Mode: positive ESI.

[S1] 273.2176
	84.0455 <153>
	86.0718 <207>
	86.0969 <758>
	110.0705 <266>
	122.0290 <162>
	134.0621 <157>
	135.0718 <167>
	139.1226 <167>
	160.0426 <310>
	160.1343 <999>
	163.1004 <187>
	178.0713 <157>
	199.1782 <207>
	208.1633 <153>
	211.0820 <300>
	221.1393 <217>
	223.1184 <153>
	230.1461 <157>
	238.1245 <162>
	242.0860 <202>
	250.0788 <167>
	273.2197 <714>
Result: Composition C14H29N2O3+; not identified further. A better scan would help confirm this. Much of the strong signal is not assigned to this ion. Retention 3.6 min.

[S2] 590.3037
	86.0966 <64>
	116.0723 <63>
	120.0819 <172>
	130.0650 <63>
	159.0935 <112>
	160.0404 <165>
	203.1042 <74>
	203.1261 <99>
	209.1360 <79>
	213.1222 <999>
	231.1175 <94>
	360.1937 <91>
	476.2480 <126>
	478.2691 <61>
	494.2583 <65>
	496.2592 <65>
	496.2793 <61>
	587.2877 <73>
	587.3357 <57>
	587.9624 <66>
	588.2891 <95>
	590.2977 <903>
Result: Likely formula C29H43N5O6S ([M+H]+, ion C29H44N5O6S+). A better scan would help confirm this. Confidence 0.81. Retention 3.6 min.
Structure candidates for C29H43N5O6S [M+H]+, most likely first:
CSCCC(NC(=O)C(N)C(C)C)C(=O)NC(Cc1ccccc1)C(=O)N1CCCC1C(=O)N1CCCC1C(=O)O (in silico): 0.16
something else: 0.84
Peaks:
m/z 590.2977 C29H44N5O6S+ (precursor)
m/z 213.1222 C10H17N2O3+
m/z 203.1042 C8H15N2O4+
m/z 160.0404 C9H6NO2+
m/z 159.0935 C7H15N2S+
m/z 130.0650 C9H8N+
m/z 120.0819 C8H10N+
m/z 86.0966 C5H12N+

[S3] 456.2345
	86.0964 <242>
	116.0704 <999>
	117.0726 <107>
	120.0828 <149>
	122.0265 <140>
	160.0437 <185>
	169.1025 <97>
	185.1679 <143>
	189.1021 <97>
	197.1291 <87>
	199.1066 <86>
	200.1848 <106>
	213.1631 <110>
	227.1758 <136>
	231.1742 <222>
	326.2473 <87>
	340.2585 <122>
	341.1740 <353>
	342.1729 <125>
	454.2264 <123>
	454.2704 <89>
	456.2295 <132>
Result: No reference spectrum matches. No formula scored well. By mass alone: 116.0704 C5H10NO2+, 86.0964 C5H12N+. Possible markers: 86.0964 (leucine or isoleucine immonium). Retention 3.6 min.

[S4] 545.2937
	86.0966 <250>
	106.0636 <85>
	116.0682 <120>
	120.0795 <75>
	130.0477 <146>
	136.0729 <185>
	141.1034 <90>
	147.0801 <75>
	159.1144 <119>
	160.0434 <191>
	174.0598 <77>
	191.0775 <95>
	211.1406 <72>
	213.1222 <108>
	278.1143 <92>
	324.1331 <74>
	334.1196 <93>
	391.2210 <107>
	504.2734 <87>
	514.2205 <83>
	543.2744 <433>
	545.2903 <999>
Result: Ion formula probably C23H41N6O9+. This spectrum alone may not be enough to confirm it. Confidence 0.65. Retention 3.6 min.
Structure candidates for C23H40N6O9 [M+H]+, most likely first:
CC(=O)NC(C)C(=O)NC(CO)C(=O)NCC(=O)NC(C(=O)NC(C)C(=O)NC(C(=O)O)C(C)C)C(C)C (in silico): 0.10
something else: 0.90
Peaks:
m/z 545.2903 C23H41N6O9+ (precursor)
m/z 324.1331 C13H18N5O5+
m/z 278.1143 C13H16N3O4+
m/z 213.1222 C10H17N2O3+
m/z 211.1406 C6H19N4O4+
m/z 191.0775 C5H11N4O4+
m/z 159.1144 C7H15N2O2+
m/z 147.0801 C10H11O+
m/z 141.1034 C7H13N2O+
m/z 120.0795 C8H10N+
m/z 106.0636 C7H8N+
m/z 86.0966 C5H12N+

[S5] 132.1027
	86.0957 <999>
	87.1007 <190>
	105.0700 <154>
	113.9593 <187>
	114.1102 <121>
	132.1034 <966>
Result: Tentatively Leucine, CC(C)CC(N)C(=O)O or a related isomer (C6H13NO2, [M+H]+). A better scan would help confirm this. Confidence 0.57. Retention 3.7 min.
Structure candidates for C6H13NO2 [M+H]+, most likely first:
Leucine, CC(C)CC(N)C(=O)O: 0.57
Isoleucine, CCC(C)C(N)C(=O)O: 0.06
something else: 0.37
Peaks:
m/z 132.1034 C6H14NO2+ (precursor)
m/z 86.0957 C5H12N+ loss of CH2O2

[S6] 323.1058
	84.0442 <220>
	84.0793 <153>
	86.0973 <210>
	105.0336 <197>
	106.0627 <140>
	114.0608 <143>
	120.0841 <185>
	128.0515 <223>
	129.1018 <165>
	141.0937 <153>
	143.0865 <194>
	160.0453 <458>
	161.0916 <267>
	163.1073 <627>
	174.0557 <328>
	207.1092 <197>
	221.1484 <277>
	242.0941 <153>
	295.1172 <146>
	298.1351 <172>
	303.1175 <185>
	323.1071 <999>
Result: Ion formula probably C15H19N2O4S+. A better scan would help confirm this. Retention 3.7 min.

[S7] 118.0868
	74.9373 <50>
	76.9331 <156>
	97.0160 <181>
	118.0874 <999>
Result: Ion formula probably C5H12NO2+. Retention 3.7 min.

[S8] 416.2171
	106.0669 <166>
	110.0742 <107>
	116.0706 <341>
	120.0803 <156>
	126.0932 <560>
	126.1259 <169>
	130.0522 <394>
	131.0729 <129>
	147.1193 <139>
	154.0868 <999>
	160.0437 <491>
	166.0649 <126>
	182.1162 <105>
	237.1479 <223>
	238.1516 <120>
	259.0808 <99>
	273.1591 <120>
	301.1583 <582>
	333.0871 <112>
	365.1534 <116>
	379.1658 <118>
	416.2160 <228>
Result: Likely formula C22H29N3O5 ([M+H]+, ion C22H30N3O5+). A better scan would help confirm this. Confidence 0.88. Retention 3.7 min.
Peaks:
m/z 416.2160 C22H30N3O5+ (precursor)
m/z 273.1591 C16H21N2O2+
m/z 237.1479 C14H21O3+
m/z 182.1162 C10H16NO2+
m/z 166.0649 C12H8N+
m/z 154.0868 C8H12NO2+
m/z 126.1259 C8H16N+
m/z 120.0803 C8H10N+
m/z 116.0706 C5H10NO2+

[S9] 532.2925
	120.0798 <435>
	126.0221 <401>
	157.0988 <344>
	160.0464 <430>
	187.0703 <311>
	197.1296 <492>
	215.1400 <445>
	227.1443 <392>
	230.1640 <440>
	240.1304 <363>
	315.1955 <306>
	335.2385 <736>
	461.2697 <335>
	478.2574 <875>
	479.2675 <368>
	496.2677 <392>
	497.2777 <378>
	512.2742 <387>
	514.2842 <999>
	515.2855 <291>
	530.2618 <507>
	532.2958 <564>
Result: Ion formula probably C26H46NO8S+. A better scan would help confirm this. Confidence 0.82. Retention 3.7 min.
Structure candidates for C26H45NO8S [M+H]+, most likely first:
CC(CCC(=O)NCCS(=O)(=O)O)C1CCC2C3C(O)CC4C(O)C(O)CCC4(C)C3CC(O)C12C: 0.11
CCC12CCC(O)CC1C(O)C(O)C1C3CCC(C(C)CCC(=O)NCCS(=O)(=O)O)C3C(O)CC12: 0.11
CC(CCC(=O)NCCS(=O)(=O)O)C1CCC2(O)C3C(O)CC4CC(O)CC(O)C4(C)C3CCC12C: 0.04
CC(CC(O)C(=O)NCCS(=O)(=O)O)C1CC(O)C2C3C(O)CC4CC(O)CCC4(C)C3CCC12C: 0.03
something else: 0.71
Peaks:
m/z 532.2958 C26H46NO8S+ (precursor)
m/z 514.2842 C26H44NO7S+ loss of H2O
m/z 496.2677 C26H42NO6S+ loss of 2 H2O
m/z 479.2675 C23H43O8S+ loss of C3H3N
m/z 315.1955 C17H31O3S+
m/z 126.0221 C2H8NO3S+
m/z 120.0798 C8H10N+

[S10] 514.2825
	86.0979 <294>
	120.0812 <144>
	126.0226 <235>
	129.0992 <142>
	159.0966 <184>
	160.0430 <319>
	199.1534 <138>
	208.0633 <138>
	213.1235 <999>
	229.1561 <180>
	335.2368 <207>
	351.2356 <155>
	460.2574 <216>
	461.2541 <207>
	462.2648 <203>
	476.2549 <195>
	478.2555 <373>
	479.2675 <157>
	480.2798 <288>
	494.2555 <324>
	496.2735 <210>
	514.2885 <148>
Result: Ion formula probably C26H44NO7S+. Confidence 0.64. Retention 3.7 min.
Structure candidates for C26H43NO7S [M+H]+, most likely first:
7-oxo-taurodeoxycholate, CC(CCC(=O)NCCS(=O)(=O)O)C1CCC2C3C(=O)CC4CC(O)CCC4(C)C3CC(O)C12C: 0.38
something else: 0.62
Peaks:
m/z 514.2885 C26H44NO7S+ (precursor)
m/z 496.2735 C26H42NO6S+ loss of H2O
m/z 461.2541 C23H41O7S+ loss of C3H3N
m/z 229.1561 C16H21O+
m/z 208.0633 C7H14NO4S+
m/z 199.1534 C12H23S+
m/z 160.0430 C6H10NO2S+
m/z 126.0226 C2H8NO3S+
m/z 120.0812 C8H10N+
m/z 86.0979 C5H12N+

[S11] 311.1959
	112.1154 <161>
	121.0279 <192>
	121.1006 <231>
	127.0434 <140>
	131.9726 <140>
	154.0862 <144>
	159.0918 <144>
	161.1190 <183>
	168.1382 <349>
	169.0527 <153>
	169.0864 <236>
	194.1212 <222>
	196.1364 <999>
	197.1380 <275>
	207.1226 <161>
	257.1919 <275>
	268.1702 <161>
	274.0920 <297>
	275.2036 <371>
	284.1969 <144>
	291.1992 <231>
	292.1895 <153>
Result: Ion formula probably C16H27N2O4+. A better scan would help confirm this. Much of the strong signal is not assigned to this ion. Retention 3.7 min.

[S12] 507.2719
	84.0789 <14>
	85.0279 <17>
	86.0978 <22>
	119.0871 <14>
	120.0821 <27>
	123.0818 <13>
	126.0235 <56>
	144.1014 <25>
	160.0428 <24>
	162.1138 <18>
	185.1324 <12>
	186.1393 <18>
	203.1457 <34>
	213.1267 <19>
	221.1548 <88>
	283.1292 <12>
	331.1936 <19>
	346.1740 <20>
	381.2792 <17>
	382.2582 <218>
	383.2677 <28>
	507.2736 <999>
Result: Ion formula probably C23H43N2O8S+. Confidence 0.54. Retention 3.8 min.
Structure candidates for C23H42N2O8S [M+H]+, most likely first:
C[N+](C)(C)CC(CC(=O)[O-])OC(=O)CCCCCCCC=CCCCC(=O)NCCS(=O)(=O)O (in silico): 0.19
something else: 0.81
Peaks:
m/z 507.2736 C23H43N2O8S+ (precursor)
m/z 213.1267 C15H17O+
m/z 203.1457 C11H23OS+
m/z 185.1324 C14H17+
m/z 162.1138 C7H16NO3+
m/z 160.0428 C6H10NO2S+
m/z 144.1014 C7H14NO2+
m/z 126.0235 C2H8NO3S+
m/z 123.0818 C8H11O+
m/z 120.0821 C8H10N+
m/z 86.0978 C5H12N+
m/z 85.0279 C4H5O2+

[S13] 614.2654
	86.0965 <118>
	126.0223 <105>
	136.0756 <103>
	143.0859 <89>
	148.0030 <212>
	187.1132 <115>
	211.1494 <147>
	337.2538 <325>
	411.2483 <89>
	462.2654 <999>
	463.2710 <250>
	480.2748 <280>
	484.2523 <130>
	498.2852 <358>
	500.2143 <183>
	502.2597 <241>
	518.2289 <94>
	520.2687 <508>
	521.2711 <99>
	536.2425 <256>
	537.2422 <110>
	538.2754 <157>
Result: Ion formula probably C26H48NO11S2+. This ion alone may not settle the call. Confidence 0.77. Retention 3.8 min.
Peaks:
m/z 537.2422 C21H45O11S2+ loss of C5H3N
m/z 518.2289 C24H40NO7S2+ loss of C2H8O4
m/z 143.0859 C11H11+
m/z 136.0756 C8H10NO+
m/z 126.0223 C2H8NO3S+
m/z 86.0965 C5H12N+

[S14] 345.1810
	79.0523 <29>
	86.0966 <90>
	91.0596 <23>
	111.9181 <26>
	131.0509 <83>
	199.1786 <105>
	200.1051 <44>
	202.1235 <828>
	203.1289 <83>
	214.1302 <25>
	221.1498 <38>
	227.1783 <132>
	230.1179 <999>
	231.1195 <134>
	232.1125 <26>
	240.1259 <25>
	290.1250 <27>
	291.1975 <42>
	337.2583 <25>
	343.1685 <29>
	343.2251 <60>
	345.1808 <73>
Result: Likely formula C19H24N2O4 ([M+H]+, ion C19H25N2O4+). Confidence 0.71. Retention 3.8 min.
Structure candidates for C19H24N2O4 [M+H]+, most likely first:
CC(C)C(NC(=O)C=Cc1ccccc1)C(=O)N1CCCC1C(=O)O: 0.16
O=C(O)C1CCCN1C(=O)C1CCCN1C(=O)CCc1ccccc1 (in silico): 0.07
something else: 0.77
Peaks:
m/z 345.1808 C19H25N2O4+ (precursor)
m/z 230.1179 C14H16NO2+
m/z 227.1783 C17H23+
m/z 202.1235 C13H16NO+
m/z 200.1051 C13H14NO+
m/z 86.0966 C5H12N+

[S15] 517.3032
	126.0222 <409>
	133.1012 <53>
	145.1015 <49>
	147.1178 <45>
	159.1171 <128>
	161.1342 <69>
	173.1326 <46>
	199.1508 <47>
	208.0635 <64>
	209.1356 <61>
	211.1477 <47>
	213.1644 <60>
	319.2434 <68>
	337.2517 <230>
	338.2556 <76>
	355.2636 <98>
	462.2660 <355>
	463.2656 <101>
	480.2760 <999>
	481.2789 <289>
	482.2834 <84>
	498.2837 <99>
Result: Likely formula C26H45NO7S ([M+H]+, ion C26H46NO7S+). What was isolated is the M+1 isotope of that ion. Confidence 0.78. Retention 3.8 min.

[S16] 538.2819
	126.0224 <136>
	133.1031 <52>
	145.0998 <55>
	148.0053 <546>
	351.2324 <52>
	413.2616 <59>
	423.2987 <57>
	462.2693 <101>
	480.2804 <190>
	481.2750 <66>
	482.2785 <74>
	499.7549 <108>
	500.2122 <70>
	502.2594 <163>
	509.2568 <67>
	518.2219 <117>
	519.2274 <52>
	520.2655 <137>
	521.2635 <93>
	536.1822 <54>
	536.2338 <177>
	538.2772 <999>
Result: Tentatively Taurocholic acid, CC(CCC(=O)NCCS(=O)(=O)O)C1CCC2C3C(O)CC4CC(O)CCC4(C)C3CC(O)C12C or a related isomer (C26H45NO7S, [M+Na]+). Likely class: Steroids and steroid derivatives. Confidence 0.58. Retention 3.9 min.
Peaks:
m/z 538.2772 C26H45NNaO7S+ (precursor)
m/z 520.2655 C26H43NNaO6S+ loss of H2O
m/z 509.2568 C25H42NaO7S+ loss of CH3N
m/z 413.2616 C24H38NaO4+
m/z 133.1031 C7H17S+
m/z 126.0224 C2H8NO3S+

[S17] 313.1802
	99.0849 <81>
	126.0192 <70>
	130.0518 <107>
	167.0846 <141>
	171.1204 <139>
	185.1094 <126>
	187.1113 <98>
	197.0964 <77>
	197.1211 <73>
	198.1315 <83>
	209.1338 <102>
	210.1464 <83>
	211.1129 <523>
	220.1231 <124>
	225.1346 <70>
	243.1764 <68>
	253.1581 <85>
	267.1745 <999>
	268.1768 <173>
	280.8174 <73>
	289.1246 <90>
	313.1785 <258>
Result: Likely formula C20H24O3 ([M+H]+, ion C20H25O3+). Confidence 0.74. Retention 4.0 min.
Peaks:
m/z 313.1785 C20H25O3+ (precursor)
m/z 267.1745 C19H23O+ loss of CH2O2
m/z 253.1581 C18H21O+ loss of C2H4O2
m/z 243.1764 C17H23O+ loss of C3H2O2
m/z 211.1129 C15H15O+
m/z 209.1338 C16H17+
m/z 197.0964 C14H13O+
m/z 187.1113 C13H15O+
m/z 167.0846 C13H11+

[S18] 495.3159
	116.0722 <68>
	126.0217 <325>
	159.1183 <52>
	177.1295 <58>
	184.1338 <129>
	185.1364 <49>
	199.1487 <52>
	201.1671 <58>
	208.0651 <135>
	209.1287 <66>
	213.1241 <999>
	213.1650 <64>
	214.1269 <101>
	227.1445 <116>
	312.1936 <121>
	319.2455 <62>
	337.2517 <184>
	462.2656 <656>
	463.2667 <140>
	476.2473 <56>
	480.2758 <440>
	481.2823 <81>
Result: Ion formula probably C25H43N4O6+. Confidence 0.62. Retention 4.0 min.
Peaks:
m/z 319.2455 C17H35O5+
m/z 312.1936 C15H26N3O4+
m/z 227.1445 C16H19O+
m/z 213.1650 C16H21+
m/z 213.1241 C10H17N2O3+
m/z 209.1287 C11H17N2O2+
m/z 199.1487 C15H19+
m/z 184.1338 C10H18NO2+
m/z 159.1183 C12H15+
m/z 116.0722 C5H10NO2+

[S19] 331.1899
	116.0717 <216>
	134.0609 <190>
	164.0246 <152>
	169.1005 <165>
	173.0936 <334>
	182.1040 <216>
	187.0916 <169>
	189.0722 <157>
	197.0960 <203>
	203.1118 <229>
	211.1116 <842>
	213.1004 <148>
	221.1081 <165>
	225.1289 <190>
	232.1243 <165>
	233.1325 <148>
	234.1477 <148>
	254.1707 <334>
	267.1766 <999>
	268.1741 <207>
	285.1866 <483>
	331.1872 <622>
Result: Likely formula C20H26O4 ([M+H]+, ion C20H27O4+). Retention 4.0 min.

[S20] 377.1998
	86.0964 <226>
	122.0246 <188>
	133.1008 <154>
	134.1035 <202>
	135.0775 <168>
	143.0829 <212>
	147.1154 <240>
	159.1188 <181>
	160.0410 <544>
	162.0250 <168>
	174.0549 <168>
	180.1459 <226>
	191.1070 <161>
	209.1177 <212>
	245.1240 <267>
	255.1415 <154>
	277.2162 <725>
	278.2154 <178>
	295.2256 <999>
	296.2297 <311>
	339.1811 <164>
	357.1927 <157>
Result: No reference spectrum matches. No formula scored well. Precursor loses HF to 357.1927. By mass alone: 86.0964 C5H12N+. Possible markers: 86.0964 (leucine or isoleucine immonium). Retention 4.0 min.

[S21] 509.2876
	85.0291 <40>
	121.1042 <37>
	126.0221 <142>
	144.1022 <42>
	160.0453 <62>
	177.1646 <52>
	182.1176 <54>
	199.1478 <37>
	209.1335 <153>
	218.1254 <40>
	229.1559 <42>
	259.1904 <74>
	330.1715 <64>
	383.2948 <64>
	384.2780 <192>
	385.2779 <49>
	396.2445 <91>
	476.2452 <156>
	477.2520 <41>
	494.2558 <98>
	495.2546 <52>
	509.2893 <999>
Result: Likely formula C23H44N2O8S ([M+H]+, ion C23H45N2O8S+). A better scan would help confirm this. Confidence 0.83. Retention 4.0 min.
Structure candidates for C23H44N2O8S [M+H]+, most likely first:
C[N+](C)(C)CC(CC(=O)[O-])OC(=O)CCCCCCCCCCCCC(=O)NCCS(=O)(=O)O (in silico): 0.17
something else: 0.83
Peaks:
m/z 509.2893 C23H45N2O8S+ (precursor)
m/z 385.2779 C22H41O3S+
m/z 384.2780 C21H38NO5+
m/z 330.1715 C16H28NO4S+
m/z 259.1904 C14H27O4+
m/z 229.1559 C11H21N2O3+
m/z 199.1478 C15H19+
m/z 182.1176 C10H16NO2+
m/z 177.1646 C13H21+
m/z 144.1022 C7H14NO2+
m/z 126.0221 C2H8NO3S+
m/z 85.0291 C4H5O2+

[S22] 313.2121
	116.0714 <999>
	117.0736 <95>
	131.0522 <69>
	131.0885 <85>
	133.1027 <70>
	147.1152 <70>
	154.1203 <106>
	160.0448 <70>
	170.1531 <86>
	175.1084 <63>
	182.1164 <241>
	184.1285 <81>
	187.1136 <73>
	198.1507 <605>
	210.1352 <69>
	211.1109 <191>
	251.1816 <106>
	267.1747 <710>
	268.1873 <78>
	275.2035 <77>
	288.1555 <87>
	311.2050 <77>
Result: Ion formula probably C16H29N2O4+. Confidence 0.63. Retention 4.0 min.
Peaks:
m/z 198.1507 C11H20NO2+
m/z 187.1136 C13H15O+
m/z 182.1164 C10H16NO2+
m/z 175.1084 C7H15N2O3+
m/z 170.1531 C10H20NO+
m/z 147.1152 C11H15+
m/z 133.1027 C10H13+
m/z 116.0714 C5H10NO2+

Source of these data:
Species: Mus musculus
Acquired on: maXis
Study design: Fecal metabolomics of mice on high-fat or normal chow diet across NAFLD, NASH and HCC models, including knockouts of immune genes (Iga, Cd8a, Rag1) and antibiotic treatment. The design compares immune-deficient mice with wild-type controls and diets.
Treatment: high-fat diet
Method: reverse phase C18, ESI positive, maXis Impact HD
Extract: ethanol-water (9:1)
Antibiotics: ampicillin, vancomycin, neomycin, metronidazole
Strain: C57Bl/6
Health: NASH, obesity, HCC,CD8KO, ABX
Material: feces
Time: 11 months
Genotype: Cd8a knockout
Study: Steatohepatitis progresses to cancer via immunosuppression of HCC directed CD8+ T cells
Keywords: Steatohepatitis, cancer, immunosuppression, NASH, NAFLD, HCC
